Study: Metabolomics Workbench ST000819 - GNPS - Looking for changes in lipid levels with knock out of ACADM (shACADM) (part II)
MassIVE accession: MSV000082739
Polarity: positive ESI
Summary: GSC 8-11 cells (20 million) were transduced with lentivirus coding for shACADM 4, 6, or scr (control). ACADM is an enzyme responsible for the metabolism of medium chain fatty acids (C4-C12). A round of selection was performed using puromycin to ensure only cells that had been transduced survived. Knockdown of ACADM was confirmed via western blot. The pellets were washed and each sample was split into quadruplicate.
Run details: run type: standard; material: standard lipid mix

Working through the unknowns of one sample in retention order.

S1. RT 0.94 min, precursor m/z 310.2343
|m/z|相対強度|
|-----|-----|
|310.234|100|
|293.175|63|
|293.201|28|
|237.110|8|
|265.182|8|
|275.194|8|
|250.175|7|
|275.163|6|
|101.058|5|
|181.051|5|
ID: The ion is C16H33NNaO3+. Another ion of the same compound would help confirm this.

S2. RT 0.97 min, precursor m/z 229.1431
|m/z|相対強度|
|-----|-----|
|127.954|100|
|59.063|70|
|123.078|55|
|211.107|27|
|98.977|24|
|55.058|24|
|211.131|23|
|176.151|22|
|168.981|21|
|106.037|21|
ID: Losses from the precursor: H2O to 211.131.

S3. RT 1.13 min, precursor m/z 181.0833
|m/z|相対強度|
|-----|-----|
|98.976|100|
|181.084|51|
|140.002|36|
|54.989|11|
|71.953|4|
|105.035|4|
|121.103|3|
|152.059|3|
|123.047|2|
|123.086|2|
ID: Tentative composition C8H14NaO3+. This spectrum alone may not be enough to confirm it. Some main peaks are unassigned, so the spectrum may be mixed.

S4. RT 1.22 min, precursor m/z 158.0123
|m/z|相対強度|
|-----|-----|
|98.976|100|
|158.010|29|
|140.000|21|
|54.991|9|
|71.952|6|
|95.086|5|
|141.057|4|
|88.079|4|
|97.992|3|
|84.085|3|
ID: Likely inorganic or metal-containing ion. Estimated probability 0.80.

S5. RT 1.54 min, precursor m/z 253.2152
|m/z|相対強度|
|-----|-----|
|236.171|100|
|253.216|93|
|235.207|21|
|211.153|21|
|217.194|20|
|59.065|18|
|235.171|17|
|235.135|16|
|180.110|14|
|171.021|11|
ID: Losses from the precursor: 2 H2O to 217.194.

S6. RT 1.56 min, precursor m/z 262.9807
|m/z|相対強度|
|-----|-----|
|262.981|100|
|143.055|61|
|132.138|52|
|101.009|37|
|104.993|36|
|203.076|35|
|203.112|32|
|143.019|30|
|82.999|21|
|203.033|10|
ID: No annotation.

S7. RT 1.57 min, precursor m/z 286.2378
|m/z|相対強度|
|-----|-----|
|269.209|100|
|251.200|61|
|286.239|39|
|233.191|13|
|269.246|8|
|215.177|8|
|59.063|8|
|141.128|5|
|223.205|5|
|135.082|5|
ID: Losses from the precursor: H2O + NH3 to 251.200. Ranked ion formulas (unconfirmed): C16H32NO3+ 0.94. Top candidate: [M+H]+ of C16H31NO3. Under C16H32NO3+: assigned ions: 269.209 C16H29O3+, 251.200 C16H27O2+, 223.205 C15H27O+, 141.128 C9H17O+.

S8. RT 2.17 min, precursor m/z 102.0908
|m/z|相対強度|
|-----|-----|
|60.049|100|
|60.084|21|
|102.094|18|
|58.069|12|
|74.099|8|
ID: Tentative composition C5H12NO+. Some main peaks are unassigned, so the spectrum may be mixed.

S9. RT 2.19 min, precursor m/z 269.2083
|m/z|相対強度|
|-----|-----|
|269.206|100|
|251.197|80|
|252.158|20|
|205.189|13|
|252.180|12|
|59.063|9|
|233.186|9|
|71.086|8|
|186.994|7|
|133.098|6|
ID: Losses from the precursor: H2O to 251.197, 2 H2O to 233.186. Ranked ion formulas (unconfirmed): C14H30NaO3+ 0.16.

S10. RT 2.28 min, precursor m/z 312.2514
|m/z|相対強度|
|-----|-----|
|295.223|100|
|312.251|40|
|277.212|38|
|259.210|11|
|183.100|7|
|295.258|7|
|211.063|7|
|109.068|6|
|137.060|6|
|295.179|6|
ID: Losses from the precursor: NH3 to 295.223. Ranked ion formulas (unconfirmed): C16H35NNaO3+ 0.09.

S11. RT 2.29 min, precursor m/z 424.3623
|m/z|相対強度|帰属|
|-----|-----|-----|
|424.361|100|precursor|
|239.148|57|C10H23O6+|
|407.332|36||
|89.061|8||
|133.084|7||
|195.126|4||
|328.318|4||
|279.160|3||
|69.074|2||
|133.095|1||
ID: Tentative composition C22H50NO6+. This spectrum alone may not be enough to confirm it. Estimated probability 0.57.
Chance of each structure for C22H46O6 [M+NH4]+: Laureth-5, CCCCCCCCCCCCOCCOCCOCCOCCOCCO (13%); CCCCCCCCCCC(C)OCCOCCOCCOCCOCCO (11%); CCCCCCCCCC(CC)OCCOCCOCCOCCOCCO (5%); none of these (71%)

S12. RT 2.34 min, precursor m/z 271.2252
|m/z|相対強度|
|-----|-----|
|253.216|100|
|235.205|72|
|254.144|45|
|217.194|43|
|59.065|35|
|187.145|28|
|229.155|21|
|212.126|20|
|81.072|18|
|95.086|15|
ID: Losses from the precursor: 2 H2O to 235.205.

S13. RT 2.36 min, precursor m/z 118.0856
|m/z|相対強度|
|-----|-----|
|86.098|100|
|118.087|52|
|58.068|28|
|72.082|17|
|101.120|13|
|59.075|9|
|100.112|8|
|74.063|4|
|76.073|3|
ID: The ion is C5H12NO2+.

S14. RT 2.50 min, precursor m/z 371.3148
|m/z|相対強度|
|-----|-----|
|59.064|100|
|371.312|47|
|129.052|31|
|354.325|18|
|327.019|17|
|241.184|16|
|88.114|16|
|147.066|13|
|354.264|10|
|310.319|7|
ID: Tentative composition C22H43O4+. This spectrum alone may not be enough to confirm it.

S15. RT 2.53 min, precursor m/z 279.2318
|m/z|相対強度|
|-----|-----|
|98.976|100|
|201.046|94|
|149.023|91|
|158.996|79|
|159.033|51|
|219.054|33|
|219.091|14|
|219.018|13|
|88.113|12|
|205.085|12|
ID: Tentative composition C18H31O2+. May be an in-source fragment. Some main peaks are unassigned, so the spectrum may be mixed.

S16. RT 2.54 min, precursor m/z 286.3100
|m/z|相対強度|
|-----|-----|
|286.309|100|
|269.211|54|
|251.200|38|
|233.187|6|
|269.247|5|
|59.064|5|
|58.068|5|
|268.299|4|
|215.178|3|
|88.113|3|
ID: Unassigned.

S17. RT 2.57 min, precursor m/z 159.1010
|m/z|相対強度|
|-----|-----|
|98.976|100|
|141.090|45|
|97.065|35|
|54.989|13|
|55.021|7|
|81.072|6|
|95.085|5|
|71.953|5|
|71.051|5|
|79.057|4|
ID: Ion C8H15O3+, likely [M+H]+ of C8H14O3; structure open. Some main peaks are unassigned, so the spectrum may be mixed.

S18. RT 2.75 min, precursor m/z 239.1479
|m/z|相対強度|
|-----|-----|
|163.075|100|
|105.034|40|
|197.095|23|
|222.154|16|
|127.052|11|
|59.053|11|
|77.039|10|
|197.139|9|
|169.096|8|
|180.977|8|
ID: No annotation.

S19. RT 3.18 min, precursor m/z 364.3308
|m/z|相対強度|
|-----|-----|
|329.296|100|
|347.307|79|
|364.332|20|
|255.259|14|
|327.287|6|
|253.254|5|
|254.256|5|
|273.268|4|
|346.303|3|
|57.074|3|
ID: Ranked ion formulas (unconfirmed): C22H42N3O+ 0.93. Top candidate: [M+H]+ of C22H41N3O. Under C22H42N3O+: fragments: 347.307 C22H39N2O+, 329.296 C22H37N2+.

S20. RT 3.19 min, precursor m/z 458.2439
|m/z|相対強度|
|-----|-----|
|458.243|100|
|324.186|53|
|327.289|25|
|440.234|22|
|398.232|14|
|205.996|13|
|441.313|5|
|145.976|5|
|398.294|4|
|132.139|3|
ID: Losses from the precursor: H2O to 440.234. Small ions: 132.139 C7H18NO+.

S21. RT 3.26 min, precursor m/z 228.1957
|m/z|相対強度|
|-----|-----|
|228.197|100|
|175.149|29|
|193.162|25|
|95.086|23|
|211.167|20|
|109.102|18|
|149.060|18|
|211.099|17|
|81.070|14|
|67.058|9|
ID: Small ions: 95.086 C7H11+, 81.070 C6H9+.

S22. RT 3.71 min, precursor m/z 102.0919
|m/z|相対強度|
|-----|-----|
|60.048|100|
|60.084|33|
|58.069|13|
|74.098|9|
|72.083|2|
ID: Tentative composition C5H12NO+.

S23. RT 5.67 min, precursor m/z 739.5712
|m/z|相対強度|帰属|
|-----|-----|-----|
|739.571|100|precursor|
|556.506|17||
|680.498|11|C37H72NNaO6P+|
|146.985|1||
ID: Ion C40H81N2NaO6P+, likely [M+Na]+ of C40H81N2O6P; structure open. Estimated probability 0.89.

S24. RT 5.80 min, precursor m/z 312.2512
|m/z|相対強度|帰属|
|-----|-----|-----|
|295.226|100|C18H31O3+|
|277.216|30|C18H29O2+|
|312.253|26|precursor|
|183.101|6|C10H15O3+|
|167.143|5|C11H19O+|
|259.205|5|C18H27O+|
|137.060|4|C8H9O2+|
|88.114|4||
|221.116|3||
|137.095|3||
ID: Ion C18H34NO3+, likely [M+NH4]+ of C18H30O3; structure open. Estimated probability 0.70.
Chance of each structure for C18H30O3 [M+NH4]+: 6-(5-octylfuran-2-yl)hexanoic acid, CCCCCCCCc1ccc(CCCCCC(=O)O)o1 (18%); 8-(5-hexylfuran-2-yl)octanoic acid, CCCCCCc1ccc(CCCCCCCC(=O)O)o1 (3%); none of these (79%)

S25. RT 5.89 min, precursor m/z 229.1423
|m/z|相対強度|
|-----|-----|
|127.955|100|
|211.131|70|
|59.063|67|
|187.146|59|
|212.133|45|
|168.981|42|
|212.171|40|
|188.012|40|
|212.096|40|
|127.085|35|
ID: Losses from the precursor: H2O to 211.131.

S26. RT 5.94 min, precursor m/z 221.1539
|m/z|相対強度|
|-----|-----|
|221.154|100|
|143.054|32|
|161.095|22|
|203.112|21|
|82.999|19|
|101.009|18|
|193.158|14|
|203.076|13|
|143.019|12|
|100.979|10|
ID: Tentative composition C14H21O2+. This spectrum alone may not be enough to confirm it.

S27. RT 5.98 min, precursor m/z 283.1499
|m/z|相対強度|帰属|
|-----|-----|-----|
|114.961|100|H4O3PS+|
|171.024|34|C4H12O3PS+|
|102.968|26||
|227.086|26|C8H20O3PS+|
|265.180|22||
|162.989|19||
|265.215|16||
|265.250|16||
|163.026|14||
|196.146|12||
ID: Tentative composition C12H28O3PS+. Estimated probability 0.63.

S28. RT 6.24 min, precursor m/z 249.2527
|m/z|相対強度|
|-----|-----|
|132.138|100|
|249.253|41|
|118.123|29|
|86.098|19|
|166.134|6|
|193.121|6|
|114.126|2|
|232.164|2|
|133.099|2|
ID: Small ions: 132.138 C7H18NO+, 118.123 C6H16NO+.

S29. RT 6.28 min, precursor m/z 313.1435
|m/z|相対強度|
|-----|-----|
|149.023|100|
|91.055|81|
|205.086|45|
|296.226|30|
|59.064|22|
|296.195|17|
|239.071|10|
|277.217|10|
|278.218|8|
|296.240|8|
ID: Ranked ion formulas (unconfirmed): C19H21O4+ 0.81. Top candidate: [M+H]+ of C19H20O4. Under C19H21O4+: assigned ions: 205.086 C12H13O3+, 149.023 C8H5O3+, 91.055 C7H7+.

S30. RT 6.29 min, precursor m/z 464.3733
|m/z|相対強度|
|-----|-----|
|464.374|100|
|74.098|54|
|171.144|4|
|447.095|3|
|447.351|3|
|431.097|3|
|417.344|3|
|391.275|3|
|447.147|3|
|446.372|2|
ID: Tentative composition C28H50NO4+. This scan alone may not settle the call.
